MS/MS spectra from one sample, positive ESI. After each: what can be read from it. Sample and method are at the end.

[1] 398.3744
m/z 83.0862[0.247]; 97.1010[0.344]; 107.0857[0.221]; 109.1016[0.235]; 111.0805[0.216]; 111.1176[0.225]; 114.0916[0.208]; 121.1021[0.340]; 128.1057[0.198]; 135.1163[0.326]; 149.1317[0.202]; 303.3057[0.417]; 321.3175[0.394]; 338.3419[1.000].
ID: By mass alone: 114.0916 C6H12NO+, 111.0805 C7H11O+, 109.1016 C8H13+, 107.0857 C8H11+, 97.1010 C7H13+. RT = 9.2 min

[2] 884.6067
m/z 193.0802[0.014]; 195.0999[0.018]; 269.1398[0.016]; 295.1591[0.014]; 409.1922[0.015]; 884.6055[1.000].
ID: The ion is C46H87NNaO13+. Another ion of the same compound would help confirm this. RT = 9.4 min

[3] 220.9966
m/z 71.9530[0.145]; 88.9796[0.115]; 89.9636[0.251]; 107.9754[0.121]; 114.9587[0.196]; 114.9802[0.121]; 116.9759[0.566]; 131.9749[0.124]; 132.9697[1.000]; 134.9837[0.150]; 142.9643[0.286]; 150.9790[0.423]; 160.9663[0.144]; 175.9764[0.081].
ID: Reads as inorganic or metal-containing ion. RT = 12.3 min

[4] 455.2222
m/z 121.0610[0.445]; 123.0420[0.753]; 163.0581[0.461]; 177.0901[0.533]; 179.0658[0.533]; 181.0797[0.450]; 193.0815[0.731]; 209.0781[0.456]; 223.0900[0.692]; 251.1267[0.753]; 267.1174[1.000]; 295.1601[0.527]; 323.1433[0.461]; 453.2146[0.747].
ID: Ion formula probably C23H31N6O2S+. This scan alone may not settle the call. RT = 10.8 min.
Peak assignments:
  163.0581 C10H11S+
  181.0797 C9H13N2S+
  209.0781 C7H9N6O2+
  223.0900 C11H15N2OS+
  295.1601 C16H25NO2S+•

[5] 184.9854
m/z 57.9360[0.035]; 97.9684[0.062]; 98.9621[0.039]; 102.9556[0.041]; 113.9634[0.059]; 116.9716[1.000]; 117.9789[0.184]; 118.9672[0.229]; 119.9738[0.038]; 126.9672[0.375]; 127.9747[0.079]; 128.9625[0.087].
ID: Reads as inorganic or metal-containing ion. RT = 12.2 min

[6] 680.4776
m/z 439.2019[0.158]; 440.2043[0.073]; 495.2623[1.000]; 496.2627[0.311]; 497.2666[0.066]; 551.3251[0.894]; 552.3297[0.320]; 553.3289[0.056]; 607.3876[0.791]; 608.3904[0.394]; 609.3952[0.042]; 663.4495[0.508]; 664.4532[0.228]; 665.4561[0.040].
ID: Neutral losses: NH3 to 663.4495. Tentative formulas, best first: C35H72NO7P2+ 0.31. RT = 10.9 min

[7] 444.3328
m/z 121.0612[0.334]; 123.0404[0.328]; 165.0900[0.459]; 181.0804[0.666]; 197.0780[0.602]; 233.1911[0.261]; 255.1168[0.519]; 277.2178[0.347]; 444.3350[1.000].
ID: Ion formula probably C24H46NO6+. This scan alone may not settle the call. RT = 9.6 min

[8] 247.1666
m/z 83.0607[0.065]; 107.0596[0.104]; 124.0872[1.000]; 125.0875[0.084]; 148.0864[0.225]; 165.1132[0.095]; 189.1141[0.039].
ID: Ion formula probably C12H19N6+. RT = 12.1 min.
Peak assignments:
  83.0607 C4H7N2+ (C8H12N4 lost)
  107.0596 C6H7N2+ (C6H12N4 lost)
  124.0872 C6H10N3+ (C6H9N3 lost)
  148.0864 C8H10N3+ (C4H9N3 lost)
  165.1132 C8H13N4+ (C4H6N2 lost)

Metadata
Organism or sample type: Homo sapiens
Acquired on: maXis
Material: urine
Treatment: storage in freezer for 1 month
Study: Urine Storage Study 5.16.22
